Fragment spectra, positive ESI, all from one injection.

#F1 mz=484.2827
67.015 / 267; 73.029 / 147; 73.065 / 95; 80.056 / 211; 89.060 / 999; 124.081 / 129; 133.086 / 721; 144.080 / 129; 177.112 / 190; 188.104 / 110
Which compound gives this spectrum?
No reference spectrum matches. No formula scored well. Eluted at 766 s.

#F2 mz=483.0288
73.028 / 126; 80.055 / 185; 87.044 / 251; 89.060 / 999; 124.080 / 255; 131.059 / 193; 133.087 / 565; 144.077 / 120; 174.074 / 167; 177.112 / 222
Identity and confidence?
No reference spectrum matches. No formula scored well. Eluted at 766 s.

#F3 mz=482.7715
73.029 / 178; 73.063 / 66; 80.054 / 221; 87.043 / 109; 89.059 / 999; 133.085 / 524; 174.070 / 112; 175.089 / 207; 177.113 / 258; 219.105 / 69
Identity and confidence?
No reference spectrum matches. No formula scored well. Eluted at 767 s.

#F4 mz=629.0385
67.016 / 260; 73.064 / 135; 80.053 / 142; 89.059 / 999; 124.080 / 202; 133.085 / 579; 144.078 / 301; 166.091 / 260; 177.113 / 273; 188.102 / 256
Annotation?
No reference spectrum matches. No formula scored well. Eluted at 767 s.

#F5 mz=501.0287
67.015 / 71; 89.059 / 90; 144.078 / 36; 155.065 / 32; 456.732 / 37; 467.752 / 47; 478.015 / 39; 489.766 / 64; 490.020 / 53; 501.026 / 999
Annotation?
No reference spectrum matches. No formula scored well. Eluted at 767 s.

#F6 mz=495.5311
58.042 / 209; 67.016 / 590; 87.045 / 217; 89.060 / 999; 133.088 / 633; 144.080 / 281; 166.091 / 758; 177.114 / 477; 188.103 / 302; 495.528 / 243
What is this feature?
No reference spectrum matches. No formula scored well. Eluted at 767 s.

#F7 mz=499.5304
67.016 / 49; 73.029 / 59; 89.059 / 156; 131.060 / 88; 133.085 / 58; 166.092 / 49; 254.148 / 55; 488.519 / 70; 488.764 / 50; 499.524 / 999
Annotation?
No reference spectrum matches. No formula scored well. Eluted at 768 s.

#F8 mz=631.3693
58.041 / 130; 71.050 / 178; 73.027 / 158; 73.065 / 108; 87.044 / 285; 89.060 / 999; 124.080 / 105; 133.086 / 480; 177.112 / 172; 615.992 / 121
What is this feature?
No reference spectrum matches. No formula scored well. Eluted at 770 s.

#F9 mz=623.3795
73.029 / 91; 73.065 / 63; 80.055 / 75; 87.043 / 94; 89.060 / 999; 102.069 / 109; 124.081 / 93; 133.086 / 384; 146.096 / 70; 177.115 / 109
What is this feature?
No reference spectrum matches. No formula scored well. Eluted at 771 s.

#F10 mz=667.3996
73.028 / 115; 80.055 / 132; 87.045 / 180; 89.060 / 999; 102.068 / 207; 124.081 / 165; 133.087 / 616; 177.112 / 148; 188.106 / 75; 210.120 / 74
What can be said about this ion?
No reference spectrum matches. No formula scored well. Eluted at 772 s.

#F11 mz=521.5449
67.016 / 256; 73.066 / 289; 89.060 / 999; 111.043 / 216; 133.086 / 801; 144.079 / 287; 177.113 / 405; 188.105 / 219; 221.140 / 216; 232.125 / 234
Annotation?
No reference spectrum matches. No formula scored well. Eluted at 773 s.

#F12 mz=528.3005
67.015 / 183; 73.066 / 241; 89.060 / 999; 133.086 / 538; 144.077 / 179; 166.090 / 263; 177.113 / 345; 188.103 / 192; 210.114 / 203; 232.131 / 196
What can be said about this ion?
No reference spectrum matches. No formula scored well. Eluted at 776 s.

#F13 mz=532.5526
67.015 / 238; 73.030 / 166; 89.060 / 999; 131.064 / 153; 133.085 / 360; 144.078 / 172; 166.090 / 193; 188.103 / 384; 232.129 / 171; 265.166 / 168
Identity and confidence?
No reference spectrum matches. No formula scored well. Eluted at 778 s.

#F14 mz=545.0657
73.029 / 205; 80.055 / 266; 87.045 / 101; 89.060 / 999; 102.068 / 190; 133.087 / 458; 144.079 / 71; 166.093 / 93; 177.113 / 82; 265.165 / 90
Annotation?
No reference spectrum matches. No formula scored well. Eluted at 782 s.

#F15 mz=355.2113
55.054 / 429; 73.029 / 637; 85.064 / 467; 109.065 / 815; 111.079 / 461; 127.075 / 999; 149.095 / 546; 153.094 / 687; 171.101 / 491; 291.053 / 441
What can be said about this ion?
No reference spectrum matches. No formula scored well. Eluted at 783 s.

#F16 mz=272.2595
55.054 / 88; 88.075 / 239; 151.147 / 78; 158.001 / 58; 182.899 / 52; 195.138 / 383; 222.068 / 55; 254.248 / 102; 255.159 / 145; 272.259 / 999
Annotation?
C16H34NO2+; most likely C16H33NO2 as [M+H]+. No structure assigned. Eluted at 784 s.

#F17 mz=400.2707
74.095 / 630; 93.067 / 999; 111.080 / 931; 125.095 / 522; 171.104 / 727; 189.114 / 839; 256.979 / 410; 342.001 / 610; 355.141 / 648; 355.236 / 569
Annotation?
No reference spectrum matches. No formula scored well. Eluted at 786 s.

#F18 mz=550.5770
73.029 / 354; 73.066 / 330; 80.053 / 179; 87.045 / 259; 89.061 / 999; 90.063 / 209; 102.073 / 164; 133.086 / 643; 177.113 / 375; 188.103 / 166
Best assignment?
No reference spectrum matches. No formula scored well. Eluted at 787 s.

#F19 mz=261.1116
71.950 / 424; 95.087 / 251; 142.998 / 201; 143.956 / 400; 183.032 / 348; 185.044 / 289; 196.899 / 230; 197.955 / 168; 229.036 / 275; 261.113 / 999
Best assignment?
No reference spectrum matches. No formula scored well. Eluted at 789 s.

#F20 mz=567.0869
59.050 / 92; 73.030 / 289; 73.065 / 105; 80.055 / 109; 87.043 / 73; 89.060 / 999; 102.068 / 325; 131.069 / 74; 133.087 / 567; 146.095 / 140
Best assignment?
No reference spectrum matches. No formula scored well. Eluted at 790 s.

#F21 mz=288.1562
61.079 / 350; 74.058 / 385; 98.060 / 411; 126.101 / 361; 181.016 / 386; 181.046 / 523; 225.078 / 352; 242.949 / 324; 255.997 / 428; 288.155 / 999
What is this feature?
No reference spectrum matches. No formula scored well. Losses from the precursor: C6H10O5 to 126.101. Eluted at 797 s.

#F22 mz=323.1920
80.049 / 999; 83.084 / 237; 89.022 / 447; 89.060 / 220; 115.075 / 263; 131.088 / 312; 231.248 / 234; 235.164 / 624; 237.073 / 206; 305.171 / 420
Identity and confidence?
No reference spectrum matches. No formula scored well. Eluted at 797 s.

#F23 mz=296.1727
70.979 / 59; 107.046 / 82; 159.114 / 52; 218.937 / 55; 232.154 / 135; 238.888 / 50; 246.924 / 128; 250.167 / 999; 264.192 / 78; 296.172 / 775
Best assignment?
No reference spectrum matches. Candidate ion formulas, none certain: C12H26NO7+ 0.62. If right, neutral C12H25NO7, [M+H]+. Assuming C12H26NO7+: peaks explained: 250.167 C11H24NO5+, 232.154 C11H22NO4+. Losses from the precursor: CH2O2 to 250.167. Eluted at 799 s.

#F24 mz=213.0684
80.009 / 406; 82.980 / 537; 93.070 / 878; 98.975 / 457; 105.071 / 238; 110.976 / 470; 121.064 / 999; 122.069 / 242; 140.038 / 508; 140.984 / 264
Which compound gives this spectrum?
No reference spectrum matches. No formula scored well. Eluted at 800 s.

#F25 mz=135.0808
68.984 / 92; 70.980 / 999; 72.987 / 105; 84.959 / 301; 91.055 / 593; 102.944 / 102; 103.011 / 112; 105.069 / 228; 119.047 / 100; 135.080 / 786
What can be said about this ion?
Best ion formula, uncertain: C9H11O+. This scan alone may not settle the call. Some main peaks are unassigned, so the spectrum may be mixed. Eluted at 803 s.

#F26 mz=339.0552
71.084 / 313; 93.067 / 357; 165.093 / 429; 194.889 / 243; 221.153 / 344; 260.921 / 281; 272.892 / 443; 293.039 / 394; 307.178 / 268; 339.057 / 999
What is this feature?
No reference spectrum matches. No formula scored well. Eluted at 808 s.

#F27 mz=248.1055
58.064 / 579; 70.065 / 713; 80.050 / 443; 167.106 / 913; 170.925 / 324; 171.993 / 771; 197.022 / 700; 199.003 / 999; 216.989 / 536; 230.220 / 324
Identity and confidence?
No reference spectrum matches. No formula scored well. Eluted at 809 s.

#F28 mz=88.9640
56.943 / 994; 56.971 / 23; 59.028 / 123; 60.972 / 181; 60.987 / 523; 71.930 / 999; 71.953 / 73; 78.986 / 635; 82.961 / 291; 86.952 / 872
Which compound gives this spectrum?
Likely inorganic or metal-containing ion. (p = 0.80). Eluted at 810 s.

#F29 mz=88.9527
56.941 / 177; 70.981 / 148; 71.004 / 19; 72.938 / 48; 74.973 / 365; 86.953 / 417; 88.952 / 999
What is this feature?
Likely inorganic or metal-containing ion. This scan alone may not settle the call. (p = 0.66). Eluted at 811 s.

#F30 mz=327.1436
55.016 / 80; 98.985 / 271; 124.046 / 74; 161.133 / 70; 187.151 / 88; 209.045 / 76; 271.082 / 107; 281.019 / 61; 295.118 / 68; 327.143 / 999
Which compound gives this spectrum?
Best ion formula, uncertain: C14H24NaO7+. Another ion of the same compound would help confirm this. Eluted at 811 s.

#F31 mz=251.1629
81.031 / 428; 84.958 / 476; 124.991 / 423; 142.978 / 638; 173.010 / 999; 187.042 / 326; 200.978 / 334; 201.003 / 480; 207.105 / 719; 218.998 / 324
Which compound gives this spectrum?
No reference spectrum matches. No formula scored well. Eluted at 812 s.

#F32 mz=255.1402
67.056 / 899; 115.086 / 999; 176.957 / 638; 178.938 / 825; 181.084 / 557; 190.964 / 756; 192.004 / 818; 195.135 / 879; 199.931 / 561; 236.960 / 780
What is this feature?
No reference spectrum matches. No formula scored well. Eluted at 813 s.

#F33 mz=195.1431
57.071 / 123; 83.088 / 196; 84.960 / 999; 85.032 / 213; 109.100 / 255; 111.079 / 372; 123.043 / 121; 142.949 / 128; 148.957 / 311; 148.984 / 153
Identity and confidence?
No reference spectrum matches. No formula scored well. Eluted at 813 s.

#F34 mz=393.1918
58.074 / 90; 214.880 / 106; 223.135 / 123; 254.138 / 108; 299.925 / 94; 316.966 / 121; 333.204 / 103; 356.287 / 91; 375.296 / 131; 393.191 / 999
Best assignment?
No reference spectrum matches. No formula scored well. Eluted at 815 s.

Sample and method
Sample origin: Mus musculus
MS platform: 6545 Q-TOF LC/MS
Preparation in this study: BALF extracted with chloroform-methanol-water (1:3:1); LC-MS/MS on Agilent 6545 Q-TOF, Poroshell 120 SB-C18 column (2.1 x 100 mm, 2.7 um), positive electrospray.
Sample: health: ARDS (acute respiratory distress syndrome); treatment: IL-10 engineered extracellular vesicles; latitude and longitude as deposited: 40.00 N, 83.02 W; extract: chloroform-methanol-water (1:3:1); material: bronchoalveolar lavage fluid
Title: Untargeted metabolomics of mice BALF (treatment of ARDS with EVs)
